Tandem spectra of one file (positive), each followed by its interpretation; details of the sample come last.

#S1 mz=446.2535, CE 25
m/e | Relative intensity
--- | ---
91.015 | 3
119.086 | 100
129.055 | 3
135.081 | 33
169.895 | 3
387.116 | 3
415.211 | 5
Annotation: Ion C25H36NO6+, likely [M+NH4]+ of C25H32O6; structure open. Retention time: 1.3 min.
Candidates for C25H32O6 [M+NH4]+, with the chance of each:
  Cc1ccc(C2OC(C(O)CO)C3OC(c4ccc(C)c(C)c4)OC(C)C3O2)cc1C, p=13%
  Cc1ccc(C2OC3COC(c4ccc(C(C)C)cc4)OC3C(C(O)CO)O2)cc1C, p=9%
  Cc1ccc(C2OCC3OC(c4ccc(C(C)C)cc4)OC(C(O)CO)C3O2)cc1C, p=5%
  something else, p=73%
Peaks:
  135.081 C9H11O+
  119.086 C9H11+

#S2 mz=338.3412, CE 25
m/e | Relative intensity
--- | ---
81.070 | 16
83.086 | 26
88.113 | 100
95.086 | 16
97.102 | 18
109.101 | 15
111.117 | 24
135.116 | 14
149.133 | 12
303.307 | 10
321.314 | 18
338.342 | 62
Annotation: Likely the lipid FA 22:1 amide (C22H43NO, [M+H]+). Retention time: 1.4 min.
Peaks:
  338.342 C22H44NO+ (precursor)
  303.307 C22H39+ (H2O + NH3 lost)
  149.133 C11H17+
  111.117 C8H15+
  109.101 C8H13+
  97.102 C7H13+
  95.086 C7H11+
  88.113 C5H14N+
  83.086 C6H11+
  81.070 C6H9+

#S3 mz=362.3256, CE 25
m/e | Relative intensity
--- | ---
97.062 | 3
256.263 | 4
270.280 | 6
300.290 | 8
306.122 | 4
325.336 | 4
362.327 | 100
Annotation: Best ion formula, uncertain: C20H44NO4+. A better scan would help confirm this. Retention time: 1.3 min.

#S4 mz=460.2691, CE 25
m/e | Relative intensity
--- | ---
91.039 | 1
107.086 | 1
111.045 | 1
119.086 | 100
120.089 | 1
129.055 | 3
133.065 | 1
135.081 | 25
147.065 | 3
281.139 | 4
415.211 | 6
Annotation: Tentative formulas, best first: C26H38NO6+ 0.73. If C26H38NO6+: fragment formulas: 281.139 C15H21O5+, 135.081 C9H11O+, 119.086 C9H11+. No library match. Retention time: 1.2 min.

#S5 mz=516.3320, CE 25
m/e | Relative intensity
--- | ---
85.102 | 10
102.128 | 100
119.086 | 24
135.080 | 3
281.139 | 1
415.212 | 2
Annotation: Small ions: 119.086 C9H11+, 102.128 C6H16N+, 85.102 C6H13+. No formula scored well. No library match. Retention time: 1.2 min.

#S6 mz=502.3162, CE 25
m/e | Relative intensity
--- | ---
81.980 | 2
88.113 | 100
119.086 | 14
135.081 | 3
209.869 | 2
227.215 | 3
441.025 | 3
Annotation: Small ions: 119.086 C9H11+, 88.113 C5H14N+. Tentative formulas, best first: C29H44NO6+ 0.86. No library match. Retention time: 1.3 min.

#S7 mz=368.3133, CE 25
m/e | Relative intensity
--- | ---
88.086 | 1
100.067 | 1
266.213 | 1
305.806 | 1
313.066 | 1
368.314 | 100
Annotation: Composition C20H43NNaO3+; not identified further. Another ion of the same compound would help confirm this. Retention time: 1.4 min.

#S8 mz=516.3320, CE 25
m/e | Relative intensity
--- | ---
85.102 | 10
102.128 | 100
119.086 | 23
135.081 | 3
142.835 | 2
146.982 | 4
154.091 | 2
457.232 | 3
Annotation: Tentative formulas, best first: C30H46NO6+ 0.79. If C30H46NO6+: fragments: 119.086 C9H11+, 102.128 C6H16N+, 85.102 C6H13+. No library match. Retention time: 1.3 min.

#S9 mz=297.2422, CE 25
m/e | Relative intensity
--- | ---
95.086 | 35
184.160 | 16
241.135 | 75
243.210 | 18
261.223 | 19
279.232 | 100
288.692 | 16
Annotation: Ion C18H33O3+, likely [M+H]+ of C18H32O3; structure open. Retention time: 1.4 min.

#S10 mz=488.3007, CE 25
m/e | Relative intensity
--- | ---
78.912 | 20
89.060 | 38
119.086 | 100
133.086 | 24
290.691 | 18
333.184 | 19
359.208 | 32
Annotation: Composition C28H42NO6+; not identified further. A better scan would help confirm this. Retention time: 1.3 min.
Peaks:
  119.086 C9H11+

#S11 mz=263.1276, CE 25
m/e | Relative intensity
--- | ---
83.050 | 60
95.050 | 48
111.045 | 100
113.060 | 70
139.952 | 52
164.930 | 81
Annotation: Best ion formula, uncertain: C15H19O4+. Retention time: 1.2 min.
Peaks:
  113.060 C6H9O2+
  111.045 C6H7O2+
  95.050 C6H7O+
  83.050 C5H7O+

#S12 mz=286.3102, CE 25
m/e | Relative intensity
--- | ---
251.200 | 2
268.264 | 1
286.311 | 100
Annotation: Best ion formula, uncertain: C18H40NO+. A better scan would help confirm this. Retention time: 1.4 min.

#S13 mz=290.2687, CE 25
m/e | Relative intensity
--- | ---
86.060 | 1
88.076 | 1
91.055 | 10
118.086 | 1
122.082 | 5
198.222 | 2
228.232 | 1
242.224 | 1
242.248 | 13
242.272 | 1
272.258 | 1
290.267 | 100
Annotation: Small ions: 122.082 C4H12NO3+, 118.086 C5H12NO2+, 88.076 C4H10NO+. No formula scored well. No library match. Retention time: 1.2 min.

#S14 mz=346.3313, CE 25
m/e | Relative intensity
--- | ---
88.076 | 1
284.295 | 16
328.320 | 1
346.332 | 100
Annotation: Composition C20H44NO3+; not identified further. A better scan would help confirm this. Retention time: 1.4 min.

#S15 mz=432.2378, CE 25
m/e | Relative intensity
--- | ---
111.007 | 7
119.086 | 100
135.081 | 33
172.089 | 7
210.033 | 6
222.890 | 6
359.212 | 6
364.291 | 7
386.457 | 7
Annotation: Best ion formula, uncertain: C24H34NO6+. A better scan would help confirm this. Retention time: 1.3 min.
Peaks:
  135.081 C9H11O+
  119.086 C9H11+

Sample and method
Source: Homo sapiens
Instrument: Thermo Q Exactive Orbitrap
Sample metadata: strain: RCC4; genotype: STBD1 knockdown (shSTBD1); extract: methanol-chloroform lipid extraction; material: renal cancer cells; method: positive ion mode; medium: DMEM with 10% fetal bovine serum
Project: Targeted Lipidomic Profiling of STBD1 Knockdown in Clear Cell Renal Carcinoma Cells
